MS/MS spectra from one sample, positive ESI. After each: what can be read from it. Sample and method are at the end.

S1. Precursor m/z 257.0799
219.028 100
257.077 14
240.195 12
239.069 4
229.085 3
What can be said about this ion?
Tentative composition C15H13O4+. Much of the strong signal is not assigned to this ion. Eluted at 5.7 min.

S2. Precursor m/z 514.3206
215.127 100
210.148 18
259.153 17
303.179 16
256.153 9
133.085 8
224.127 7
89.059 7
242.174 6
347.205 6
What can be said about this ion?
Ion C23H48NO11+, likely [M+NH4]+ of C23H44O11; structure open. Estimated probability 0.84. Eluted at 5.9 min.
Annotated peaks: 259.153: C13H23O5+; 256.153: C13H22NO4+; 242.174: C13H24NO3+; 224.127: C12H18NO3+; 215.127: C11H19O4+; 210.148: C12H20NO2+; 133.085: C6H13O3+; 89.059: C4H9O2+
Structure candidates for C23H44O11 [M+NH4]+, most likely first: O=C(O)CCCCCCCC(=O)OCCOCCOCCOCCOCCOCCOCCO (in silico) 15%; O=C(CCCCCCCC(=O)OCCOCCOCCOCCO)OCCOCCOCCO (in silico) 7%; other 78%

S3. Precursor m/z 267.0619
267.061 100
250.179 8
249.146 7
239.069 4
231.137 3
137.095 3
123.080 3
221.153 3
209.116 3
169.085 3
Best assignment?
Tentative composition C14H12NaO4+. This ion alone may not settle the call. Eluted at 5.9 min.

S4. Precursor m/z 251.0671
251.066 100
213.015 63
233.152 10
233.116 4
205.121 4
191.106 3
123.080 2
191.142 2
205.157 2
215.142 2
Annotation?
Tentative composition C14H12NaO3+. This ion alone may not settle the call. Eluted at 5.9 min.

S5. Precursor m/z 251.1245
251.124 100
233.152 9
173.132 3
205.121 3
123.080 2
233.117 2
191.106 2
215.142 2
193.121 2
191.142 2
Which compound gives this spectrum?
Ion C12H20NaO4+, likely [M+Na]+ of C12H20O4; structure open. Eluted at 5.9 min.

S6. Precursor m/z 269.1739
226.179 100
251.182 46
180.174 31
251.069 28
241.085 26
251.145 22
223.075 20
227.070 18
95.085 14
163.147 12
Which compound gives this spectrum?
The ion is C15H25O4+. A better scan would help confirm this. Eluted at 6.0 min.

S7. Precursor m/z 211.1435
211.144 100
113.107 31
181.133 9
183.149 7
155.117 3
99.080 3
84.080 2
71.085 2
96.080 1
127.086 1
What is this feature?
Ion C11H19N2O2+, likely [M+H]+ of C11H18N2O2; structure open. Estimated probability 0.78. Eluted at 6.1 min.
Annotated peaks: 211.144: C11H19N2O2+ (precursor); 183.149: C10H19N2O+ (CO lost); 181.133: C10H17N2O+ (CH2O lost); 155.117: C8H15N2O+ (C3H4O lost); 113.107: C6H13N2+ (C5H6O2 lost); 99.080: C6H11O+ (C5H8N2O lost); 96.080: C6H10N+ (C5H9NO2 lost); 84.080: C5H10N+ (C6H9NO2 lost); 71.085: C5H11+ (C6H8N2O2 lost)
Structure candidates for C11H18N2O2 [M+H]+, most likely first: Cyclo(proline-leucine), CC(C)CC1NC(=O)C2CCCN2C1=O 10%; CCC12CN3CN(C1)CC(CO)(C3)C2=O (in silico) 4%; other 86%

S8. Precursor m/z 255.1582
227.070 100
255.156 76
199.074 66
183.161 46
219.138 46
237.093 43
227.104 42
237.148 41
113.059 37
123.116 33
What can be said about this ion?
Tentative composition C14H23O4+. Eluted at 6.1 min.

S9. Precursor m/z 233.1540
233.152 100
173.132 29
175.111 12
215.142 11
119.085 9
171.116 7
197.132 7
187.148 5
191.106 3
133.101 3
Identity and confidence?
Losses from the precursor: H2O to 215.142, 2 H2O to 197.132, CH2O2 to 187.148, C2H4O2 to 173.132. By mass alone: 173.132 C13H17+, 171.116 C13H15+, 133.101 C10H13+, 119.085 C9H11+. Eluted at 6.2 min.

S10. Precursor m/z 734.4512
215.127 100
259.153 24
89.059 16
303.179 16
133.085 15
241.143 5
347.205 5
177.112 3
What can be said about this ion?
Ion C33H68NO16+, likely [M+NH4]+ of C33H64O16; structure open. Estimated probability 0.87. Eluted at 6.2 min.
Annotated peaks: 347.205: C17H31O7+; 303.179: C15H27O6+; 259.153: C13H23O5+; 241.143: C13H21O4+; 215.127: C11H19O4+; 133.085: C6H13O3+; 89.059: C4H9O2+

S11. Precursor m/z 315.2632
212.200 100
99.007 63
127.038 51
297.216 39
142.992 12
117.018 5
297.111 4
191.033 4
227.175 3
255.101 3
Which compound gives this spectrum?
Tentative composition C17H35N2O3+. A better scan would help confirm this. Estimated probability 0.84. Eluted at 6.3 min.
Annotated peaks: 212.200: C13H26NO+ (C4H9NO2 lost); 127.038: C6H7O3+ (C11H28N2 lost); 99.007: C4H3O3+

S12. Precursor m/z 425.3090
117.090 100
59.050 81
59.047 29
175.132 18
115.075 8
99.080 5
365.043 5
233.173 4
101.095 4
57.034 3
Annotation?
[M+H]+ of C21H44O8, probably PPG (7), CC(O)COC(C)COC(C)COC(C)COC(C)COC(C)COC(C)CO. A better scan would help confirm this. Estimated probability 0.77. Eluted at 6.5 min.
Annotated peaks: 175.132: C9H19O3+; 117.090: C6H13O2+; 115.075: C6H11O2+; 99.080: C6H11O+; 59.050: C3H7O+
Structure candidates for C21H44O8 [M+H]+, most likely first: PPG (7), CC(O)COC(C)COC(C)COC(C)COC(C)COC(C)COC(C)CO 77%; CC(O)COCC(C)OCC(C)OCC(C)OCC(C)OCC(C)OCC(C)O 12%; other 11%

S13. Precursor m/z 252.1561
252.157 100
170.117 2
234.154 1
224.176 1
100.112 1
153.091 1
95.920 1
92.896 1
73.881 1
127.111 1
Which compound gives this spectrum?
Tentative composition C12H23NNaO3+. This ion alone may not settle the call. Eluted at 6.5 min.

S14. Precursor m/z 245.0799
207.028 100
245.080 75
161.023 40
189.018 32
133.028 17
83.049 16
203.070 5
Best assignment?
Ion C14H13O4+, likely [M+H]+ of C14H12O4; structure open. Estimated probability 0.99. Eluted at 6.6 min.
Annotated peaks: 245.080: C14H13O4+ (precursor); 203.070: C12H11O3+ (C2H2O lost); 161.023: C9H5O3+ (C5H8O lost); 133.028: C8H5O2+ (C6H8O2 lost); 83.049: C5H7O+ (C9H6O3 lost)
Structure candidates for C14H12O4 [M+H]+, most likely first: CC1(C)CC(=O)c2c(ccc3ccc(=O)oc23)O1 (in silico) 12%; Graveolone, CC1(C)CC(=O)c2cc3ccc(=O)oc3cc2O1 6%; 2,2-dimethyl-3H-pyrano[2,3-f]chromene-4,8-dione, CC1(C)CC(=O)c2ccc3oc(=O)ccc3c2O1 4%; other 78%

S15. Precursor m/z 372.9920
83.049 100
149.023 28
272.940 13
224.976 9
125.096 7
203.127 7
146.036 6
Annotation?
Formula candidates: C18H10ClO5S+, score 0.09. By mass alone: 125.096 C8H13O+, 83.049 C5H7O+. Eluted at 6.6 min.

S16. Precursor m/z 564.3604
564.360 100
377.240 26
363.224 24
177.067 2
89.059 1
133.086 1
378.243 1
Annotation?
Ion C28H51N3NaO7+, likely [M+Na]+ of C28H51N3O7; structure open. Estimated probability 0.87. Eluted at 6.7 min.
Annotated peaks: 564.360: C28H51N3NaO7+ (precursor); 377.240: C19H34N2NaO4+ (C9H17NO3 lost); 363.224: C18H32N2NaO4+

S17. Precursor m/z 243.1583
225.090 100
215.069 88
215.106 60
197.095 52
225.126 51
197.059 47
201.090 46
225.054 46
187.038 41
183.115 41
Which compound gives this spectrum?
The ion is C13H23O4+. This ion alone may not settle the call. Eluted at 6.8 min.

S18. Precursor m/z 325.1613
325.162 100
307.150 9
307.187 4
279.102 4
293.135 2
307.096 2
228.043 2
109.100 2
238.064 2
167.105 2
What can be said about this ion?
Tentative composition C15H26NaO6+. A better scan would help confirm this. Eluted at 6.8 min.

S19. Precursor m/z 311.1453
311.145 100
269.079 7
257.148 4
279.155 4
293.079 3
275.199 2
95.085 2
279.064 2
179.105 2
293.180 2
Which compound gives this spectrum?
Tentative composition C14H24NaO6+. The call may need more than this one scan. Eluted at 6.8 min.

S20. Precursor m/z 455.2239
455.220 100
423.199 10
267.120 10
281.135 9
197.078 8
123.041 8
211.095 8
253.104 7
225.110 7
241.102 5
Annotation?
No confident match or formula. Eluted at 6.9 min.

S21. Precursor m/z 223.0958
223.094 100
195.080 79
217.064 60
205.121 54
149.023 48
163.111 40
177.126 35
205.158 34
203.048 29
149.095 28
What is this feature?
Ion C12H15O4+, likely [M+H]+ of C12H14O4; structure open. Eluted at 6.9 min.

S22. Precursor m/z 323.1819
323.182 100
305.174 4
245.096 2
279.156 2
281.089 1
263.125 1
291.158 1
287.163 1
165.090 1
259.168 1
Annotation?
Tentative composition C16H28NaO5+. A better scan would help confirm this. Eluted at 6.9 min.

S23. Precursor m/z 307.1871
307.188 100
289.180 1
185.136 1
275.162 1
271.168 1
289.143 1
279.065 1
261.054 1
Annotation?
Tentative composition C16H28NaO4+. A better scan would help confirm this. Eluted at 6.9 min.

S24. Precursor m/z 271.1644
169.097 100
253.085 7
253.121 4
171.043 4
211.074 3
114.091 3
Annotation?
Tentative composition C13H23N2O4+. Estimated probability 0.65. Eluted at 6.9 min.
Annotated peaks: 169.097: C8H13N2O2+ (C5H10O2 lost)

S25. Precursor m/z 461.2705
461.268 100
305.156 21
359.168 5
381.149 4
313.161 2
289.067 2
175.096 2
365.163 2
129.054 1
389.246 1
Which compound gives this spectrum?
Ion C21H42NaO9+, likely [M+Na]+ of C21H42O9; structure open. This ion alone may not settle the call. Estimated probability 0.89. Eluted at 7.0 min.
Annotated peaks: 461.268: C21H42NaO9+ (precursor); 313.161: C14H26NaO6+ (C7H16O3 lost); 305.156: C12H26NaO7+ (C9H16O2 lost); 175.096: C8H15O4+; 129.054: C6H9O3+

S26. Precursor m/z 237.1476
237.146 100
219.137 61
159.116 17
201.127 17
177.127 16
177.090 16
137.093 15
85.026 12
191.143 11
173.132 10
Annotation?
Ion C14H21O3+, likely [M+H]+ of C14H20O3; structure open. Estimated probability 0.73. Eluted at 7.0 min.
Annotated peaks: 237.146: C14H21O3+ (precursor); 219.137: C14H19O2+ (H2O lost); 201.127: C14H17O+ (2 H2O lost); 191.143: C13H19O+ (CH2O2 lost); 177.127: C12H17O+ (C2H4O2 lost); 177.090: C11H13O2+ (C3H8O lost); 173.132: C13H17+ (CH2O2 + H2O lost); 159.116: C12H15+ (C2H6O3 lost)

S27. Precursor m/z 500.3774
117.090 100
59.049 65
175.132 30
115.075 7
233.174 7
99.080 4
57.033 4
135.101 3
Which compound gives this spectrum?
[M+NH4]+ of C24H50O9, probably PPG (8), CC(O)COC(C)COC(C)COC(C)COC(C)COC(C)COC(C)COC(C)CO. Likely class: Organooxygen compounds. Estimated probability 0.71. Eluted at 7.1 min.
Annotated peaks: 233.174: C12H25O4+; 175.132: C9H19O3+; 117.090: C6H13O2+; 115.075: C6H11O2+; 59.049: C3H7O+
Structure candidates for C24H50O9 [M+NH4]+, most likely first: PPG (8), CC(O)COC(C)COC(C)COC(C)COC(C)COC(C)COC(C)COC(C)CO 71%; CC(O)COC(C)COC(C)COC(C)COCC(C)OCC(C)OCC(C)OCC(C)O 6%; other 23%

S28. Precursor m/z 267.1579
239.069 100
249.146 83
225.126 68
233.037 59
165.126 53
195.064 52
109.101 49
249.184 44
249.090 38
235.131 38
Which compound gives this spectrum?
Ion C15H23O4+, likely [M+H]+ of C15H22O4; structure open. Eluted at 7.2 min.

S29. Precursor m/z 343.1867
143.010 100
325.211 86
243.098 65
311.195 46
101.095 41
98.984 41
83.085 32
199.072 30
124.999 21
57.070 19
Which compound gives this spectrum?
Tentatively bis(2-butoxyethyl) 2-hydroxyethyl phosphate, CCCCOCCOP(=O)(OCCO)OCCOCCCC or a related isomer (C14H31O7P, [M+H]+). Estimated probability 0.52. Eluted at 7.3 min.
Annotated peaks: 243.098: C8H20O6P+ (C6H12O lost); 199.072: C6H16O5P+ (C8H16O2 lost); 143.010: C2H8O5P+; 124.999: C2H6O4P+; 101.095: C6H13O+; 98.984: H4O4P+; 83.085: C6H11+; 57.070: C4H9+
Structure candidates for C14H31O7P [M+H]+, most likely first: bis(2-butoxyethyl) 2-hydroxyethyl phosphate, CCCCOCCOP(=O)(OCCO)OCCOCCCC 39%; CCCCOCCOCCOP(=O)(O)OCCOCCCC (in silico) 4%; other 57%

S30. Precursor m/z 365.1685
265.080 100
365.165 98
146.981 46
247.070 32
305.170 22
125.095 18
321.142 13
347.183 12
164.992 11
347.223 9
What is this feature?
Tentatively bis(2-butoxyethyl) 2-hydroxyethyl phosphate, CCCCOCCOP(=O)(OCCO)OCCOCCCC (C14H31O7P, [M+Na]+). Likely class: Organic phosphoric acids and derivatives. Estimated probability 0.68. Eluted at 7.3 min.
Annotated peaks: 365.165: C14H31NaO7P+ (precursor); 321.142: C12H27NaO6P+ (C2H4O lost); 265.080: C8H19NaO6P+ (C6H12O lost); 247.070: C8H17NaO5P+ (C6H14O2 lost); 164.992: C2H7NaO5P+; 146.981: C2H5NaO4P+; 125.095: C8H13O+
Structure candidates for C14H31O7P [M+Na]+, most likely first: bis(2-butoxyethyl) 2-hydroxyethyl phosphate, CCCCOCCOP(=O)(OCCO)OCCOCCCC 68%; other 32%

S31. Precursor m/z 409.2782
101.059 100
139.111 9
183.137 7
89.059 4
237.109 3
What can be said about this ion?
Ion C20H41O8+, likely [M+H]+ of C20H40O8; structure open. Estimated probability 0.75. Eluted at 7.3 min.
Annotated peaks: 183.137: C11H19O2+; 139.111: C9H15O+; 101.059: C5H9O2+

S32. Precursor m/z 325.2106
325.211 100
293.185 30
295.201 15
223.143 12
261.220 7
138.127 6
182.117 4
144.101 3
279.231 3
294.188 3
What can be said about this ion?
Ion C17H29N2O4+, likely [M+H]+ of C17H28N2O4; structure open. Estimated probability 0.84. Eluted at 7.4 min.
Annotated peaks: 325.211: C17H29N2O4+ (precursor); 295.201: C16H27N2O3+ (CH2O lost); 293.185: C16H25N2O3+ (CH4O lost); 223.143: C12H19N2O2+ (C5H10O2 lost); 182.117: C10H16NO2+ (C7H13NO2 lost); 144.101: C7H14NO2+ (C10H15NO2 lost); 138.127: C9H16N+ (C8H13NO4 lost)

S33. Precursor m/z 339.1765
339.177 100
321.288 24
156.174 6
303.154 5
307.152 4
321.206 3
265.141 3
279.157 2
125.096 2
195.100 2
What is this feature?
Tentative composition C16H28NaO6+. A better scan would help confirm this. Eluted at 7.4 min.

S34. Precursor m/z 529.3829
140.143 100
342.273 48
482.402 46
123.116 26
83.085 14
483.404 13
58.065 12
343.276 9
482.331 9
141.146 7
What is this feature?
Ion C28H53N2O7+, likely [M+H]+ of C28H52N2O7; structure open. A better scan would help confirm this. Estimated probability 0.80. Eluted at 7.4 min.
Annotated peaks: 140.143: C9H18N+; 123.116: C9H15+; 83.085: C6H11+; 58.065: C3H8N+

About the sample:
Source given for the study: environmental samples
Mass spectrometer: LTQ Orbitrap Elite
Sample metadata: material: sea spray aerosol on filter
Data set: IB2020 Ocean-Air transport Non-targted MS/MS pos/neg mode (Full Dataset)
